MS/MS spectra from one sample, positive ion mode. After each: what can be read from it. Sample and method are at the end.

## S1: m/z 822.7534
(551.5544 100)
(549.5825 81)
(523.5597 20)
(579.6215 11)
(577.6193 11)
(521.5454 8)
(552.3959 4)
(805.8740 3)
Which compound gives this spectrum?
Best ion formula, uncertain: C51H100NO6+. A better scan would help confirm this. Some main peaks are unassigned, so the spectrum may be mixed. Elutes at 1691 s.

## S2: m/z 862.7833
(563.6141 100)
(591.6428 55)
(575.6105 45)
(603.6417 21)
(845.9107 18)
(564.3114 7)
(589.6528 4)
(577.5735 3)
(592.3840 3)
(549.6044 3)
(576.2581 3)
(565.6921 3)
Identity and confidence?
Best ion formula, uncertain: C54H104NO6+. (p = 0.56). Elutes at 1681 s.

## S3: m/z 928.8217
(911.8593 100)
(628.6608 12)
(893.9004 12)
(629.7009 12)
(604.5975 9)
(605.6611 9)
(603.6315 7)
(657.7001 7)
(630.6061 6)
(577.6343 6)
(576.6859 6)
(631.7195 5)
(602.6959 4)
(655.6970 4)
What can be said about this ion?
Best ion formula, uncertain: C59H108NO6+. What was isolated is the M+2 isotope of that ion. Elutes at 1689 s.

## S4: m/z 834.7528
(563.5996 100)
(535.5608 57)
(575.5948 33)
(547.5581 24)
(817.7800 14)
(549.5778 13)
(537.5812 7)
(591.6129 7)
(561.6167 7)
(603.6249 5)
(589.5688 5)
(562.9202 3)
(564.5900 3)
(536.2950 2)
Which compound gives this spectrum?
Composition C52H100NO6+; not identified further. A better scan would help confirm this. Elutes at 1654 s.

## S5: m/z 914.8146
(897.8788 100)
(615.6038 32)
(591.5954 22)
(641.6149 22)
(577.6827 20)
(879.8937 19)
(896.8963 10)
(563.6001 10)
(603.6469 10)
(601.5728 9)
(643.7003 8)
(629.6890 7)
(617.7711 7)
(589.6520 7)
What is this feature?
Best ion formula, uncertain: C58H108NO6+. Some main peaks are unassigned, so the spectrum may be mixed. Elutes at 1702 s.

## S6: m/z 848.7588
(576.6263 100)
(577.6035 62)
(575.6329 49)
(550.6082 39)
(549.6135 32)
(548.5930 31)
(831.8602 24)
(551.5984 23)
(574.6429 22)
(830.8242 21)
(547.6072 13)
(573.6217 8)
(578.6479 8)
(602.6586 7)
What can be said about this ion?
Composition C53H100NO6+; not identified further. What was isolated is the M+2 isotope of that ion. Elutes at 1653 s.

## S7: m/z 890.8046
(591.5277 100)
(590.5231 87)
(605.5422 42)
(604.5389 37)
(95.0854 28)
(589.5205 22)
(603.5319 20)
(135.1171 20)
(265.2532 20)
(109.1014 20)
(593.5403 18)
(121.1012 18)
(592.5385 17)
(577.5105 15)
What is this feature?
Best ion formula, uncertain: C56H106NO6+. What was isolated is the M+2 isotope of that ion. Elutes at 1689 s.

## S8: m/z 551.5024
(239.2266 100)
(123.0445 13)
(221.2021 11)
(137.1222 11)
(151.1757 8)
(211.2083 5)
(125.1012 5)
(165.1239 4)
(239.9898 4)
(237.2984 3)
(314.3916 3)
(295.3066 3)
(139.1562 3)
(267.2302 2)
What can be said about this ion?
Composition C35H67O4+; not identified further. A better scan would help confirm this. Elutes at 1706 s.

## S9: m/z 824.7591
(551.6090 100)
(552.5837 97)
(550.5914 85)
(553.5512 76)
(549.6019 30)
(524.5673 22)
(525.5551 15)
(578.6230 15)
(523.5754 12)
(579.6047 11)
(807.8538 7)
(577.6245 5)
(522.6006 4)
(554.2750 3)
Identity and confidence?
Best ion formula, uncertain: C51H100NO6+. What was isolated is the M+2 isotope of that ion. Elutes at 1683 s.

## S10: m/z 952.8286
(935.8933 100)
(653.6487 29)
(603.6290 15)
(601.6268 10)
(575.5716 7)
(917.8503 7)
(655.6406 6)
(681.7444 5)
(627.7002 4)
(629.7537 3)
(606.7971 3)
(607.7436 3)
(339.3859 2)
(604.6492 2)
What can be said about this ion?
Best ion formula, uncertain: C61H110NO6+. A better scan would help confirm this. Some main peaks are unassigned, so the spectrum may be mixed. Elutes at 1688 s.

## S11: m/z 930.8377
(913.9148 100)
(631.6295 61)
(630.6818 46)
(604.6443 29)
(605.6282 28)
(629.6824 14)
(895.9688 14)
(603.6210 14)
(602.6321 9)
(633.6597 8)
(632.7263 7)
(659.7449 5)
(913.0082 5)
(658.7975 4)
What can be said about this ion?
Best ion formula, uncertain: C59H110NO6+. What was isolated is the M+2 isotope of that ion. Elutes at 1709 s.

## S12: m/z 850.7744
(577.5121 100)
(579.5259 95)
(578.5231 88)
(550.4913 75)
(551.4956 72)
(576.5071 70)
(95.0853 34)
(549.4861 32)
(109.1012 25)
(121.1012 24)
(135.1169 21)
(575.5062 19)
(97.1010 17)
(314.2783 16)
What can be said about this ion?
Composition C53H102NO6+; not identified further. What was isolated is the M+2 isotope of that ion. Elutes at 1681 s.

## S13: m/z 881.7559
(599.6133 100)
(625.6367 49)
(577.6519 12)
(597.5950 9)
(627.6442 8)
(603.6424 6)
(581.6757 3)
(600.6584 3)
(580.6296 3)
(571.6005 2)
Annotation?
Ion C55H102NaO6+, likely [M+Na]+ of C55H102O6; structure open. A better scan would help confirm this. (p = 0.90). Elutes at 1707 s.

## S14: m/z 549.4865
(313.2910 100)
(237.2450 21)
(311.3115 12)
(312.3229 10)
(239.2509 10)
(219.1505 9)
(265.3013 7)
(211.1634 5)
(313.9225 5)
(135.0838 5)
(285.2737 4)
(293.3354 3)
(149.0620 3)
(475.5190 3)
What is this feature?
Composition C35H65O4+; not identified further. A better scan would help confirm this. Some main peaks are unassigned, so the spectrum may be mixed. Elutes at 1653 s.

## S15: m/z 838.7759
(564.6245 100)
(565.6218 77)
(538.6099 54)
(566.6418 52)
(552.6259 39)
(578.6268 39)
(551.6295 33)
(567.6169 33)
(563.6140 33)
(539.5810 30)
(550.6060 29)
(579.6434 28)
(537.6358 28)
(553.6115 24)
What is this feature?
Composition C52H102NO6+; not identified further. What was isolated is the M+2 isotope of that ion. Elutes at 1693 s.

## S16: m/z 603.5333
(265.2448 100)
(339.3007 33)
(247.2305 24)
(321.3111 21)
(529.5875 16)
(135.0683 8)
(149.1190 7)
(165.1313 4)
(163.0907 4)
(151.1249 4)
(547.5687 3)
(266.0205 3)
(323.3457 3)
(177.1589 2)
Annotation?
Composition C39H71O4+; not identified further. A better scan would help confirm this. Some main peaks are unassigned, so the spectrum may be mixed. Elutes at 1704 s.

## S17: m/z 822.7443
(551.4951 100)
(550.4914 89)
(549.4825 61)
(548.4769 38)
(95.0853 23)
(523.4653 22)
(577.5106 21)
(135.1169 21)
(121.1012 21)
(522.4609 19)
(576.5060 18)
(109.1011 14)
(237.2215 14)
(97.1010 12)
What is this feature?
Small ions: 135.1169 C10H15+, 121.1012 C9H13+, 95.0853 C7H11+. No confident formula. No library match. Elutes at 1651 s.

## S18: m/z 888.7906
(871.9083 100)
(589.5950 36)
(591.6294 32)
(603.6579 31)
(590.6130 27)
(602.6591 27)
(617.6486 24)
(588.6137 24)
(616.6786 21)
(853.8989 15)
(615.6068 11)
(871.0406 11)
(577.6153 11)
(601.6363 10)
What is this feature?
Best ion formula, uncertain: C56H104NO6+. What was isolated is the M+2 isotope of that ion. Elutes at 1670 s.

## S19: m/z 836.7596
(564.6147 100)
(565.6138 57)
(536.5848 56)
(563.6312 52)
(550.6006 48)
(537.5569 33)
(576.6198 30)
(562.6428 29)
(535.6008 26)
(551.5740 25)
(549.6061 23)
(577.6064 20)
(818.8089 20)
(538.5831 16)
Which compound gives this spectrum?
Best ion formula, uncertain: C52H100NO6+. What was isolated is the M+2 isotope of that ion. Elutes at 1659 s.

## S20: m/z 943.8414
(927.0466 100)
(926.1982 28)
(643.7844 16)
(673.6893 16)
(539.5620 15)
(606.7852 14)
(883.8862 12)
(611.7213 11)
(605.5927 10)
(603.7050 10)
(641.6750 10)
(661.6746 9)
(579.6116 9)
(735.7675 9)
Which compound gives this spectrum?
Best ion formula, uncertain: C59H111N2O6+. Another ion of the same compound would help confirm this. Elutes at 1705 s.

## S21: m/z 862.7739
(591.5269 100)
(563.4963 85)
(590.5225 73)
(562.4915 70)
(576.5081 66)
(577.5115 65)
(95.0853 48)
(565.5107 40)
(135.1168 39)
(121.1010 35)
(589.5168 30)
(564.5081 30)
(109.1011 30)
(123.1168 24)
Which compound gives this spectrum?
Small ions: 135.1168 C10H15+, 121.1010 C9H13+, 95.0853 C7H11+. No confident formula. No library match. Elutes at 1661 s.

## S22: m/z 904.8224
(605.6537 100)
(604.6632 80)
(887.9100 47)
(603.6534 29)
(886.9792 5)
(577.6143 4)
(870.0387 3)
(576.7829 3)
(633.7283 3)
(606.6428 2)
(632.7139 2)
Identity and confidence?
Composition C57H108NO6+; not identified further. What was isolated is the M+2 isotope of that ion. Elutes at 1700 s.

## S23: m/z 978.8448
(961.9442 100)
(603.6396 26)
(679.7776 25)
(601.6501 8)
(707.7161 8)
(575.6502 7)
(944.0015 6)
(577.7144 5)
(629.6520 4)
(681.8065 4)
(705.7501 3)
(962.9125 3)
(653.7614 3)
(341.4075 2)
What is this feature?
Best ion formula, uncertain: C63H112NO6+. A better scan would help confirm this. Some main peaks are unassigned, so the spectrum may be mixed. Elutes at 1694 s.

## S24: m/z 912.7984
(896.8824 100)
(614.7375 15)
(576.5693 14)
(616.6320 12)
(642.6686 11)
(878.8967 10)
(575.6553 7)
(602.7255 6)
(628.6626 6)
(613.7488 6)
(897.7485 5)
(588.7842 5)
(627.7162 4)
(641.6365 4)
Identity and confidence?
Best ion formula, uncertain: C58H106NO6+. Some main peaks are unassigned, so the spectrum may be mixed. Elutes at 1669 s.

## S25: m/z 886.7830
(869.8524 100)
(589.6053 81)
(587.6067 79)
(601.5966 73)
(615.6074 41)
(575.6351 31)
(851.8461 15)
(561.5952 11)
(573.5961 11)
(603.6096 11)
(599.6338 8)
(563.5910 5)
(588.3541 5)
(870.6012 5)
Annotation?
Composition C56H104NO6+; not identified further. A better scan would help confirm this. Elutes at 1663 s.

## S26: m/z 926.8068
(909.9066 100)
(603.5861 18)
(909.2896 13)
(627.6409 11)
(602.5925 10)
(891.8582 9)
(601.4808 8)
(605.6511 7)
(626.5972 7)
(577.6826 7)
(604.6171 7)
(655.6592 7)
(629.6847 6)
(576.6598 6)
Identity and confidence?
Composition C59H106NO6+; not identified further. What was isolated is the M+2 isotope of that ion. Elutes at 1668 s.

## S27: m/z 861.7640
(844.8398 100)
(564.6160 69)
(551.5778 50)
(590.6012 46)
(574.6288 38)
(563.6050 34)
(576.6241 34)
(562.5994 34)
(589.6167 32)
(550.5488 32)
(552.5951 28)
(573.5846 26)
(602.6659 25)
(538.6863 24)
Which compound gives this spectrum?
Best ion formula, uncertain: C53H101N2O6+. Another ion of the same compound would help confirm this. Elutes at 1650 s.

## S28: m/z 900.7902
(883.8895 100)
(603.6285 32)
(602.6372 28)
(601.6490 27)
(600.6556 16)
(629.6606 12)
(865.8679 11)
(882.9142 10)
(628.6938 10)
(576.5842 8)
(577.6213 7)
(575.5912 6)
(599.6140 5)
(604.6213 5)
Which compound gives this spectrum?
Best ion formula, uncertain: C57H104NO6+. What was isolated is the M+2 isotope of that ion. Elutes at 1658 s.

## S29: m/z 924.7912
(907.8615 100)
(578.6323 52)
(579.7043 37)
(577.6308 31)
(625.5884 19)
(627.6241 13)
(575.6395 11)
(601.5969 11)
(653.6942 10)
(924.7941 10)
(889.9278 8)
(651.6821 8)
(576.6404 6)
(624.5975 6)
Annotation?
Best ion formula, uncertain: C59H104NO6+. What was isolated is the M+2 isotope of that ion. Elutes at 1656 s.

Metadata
Source: Homo sapiens
Mass spectrometer: LTQ Orbitrap Velos
Sample metadata: material: cultured cells (lipid extract); strain: Huh7 cell line; dose: 30 uM; time: 72 h; method: positive ion mode lipidomics, LC-MS/MS
Study: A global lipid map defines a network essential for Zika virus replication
Keywords: lipidomics, Zika virus
Repository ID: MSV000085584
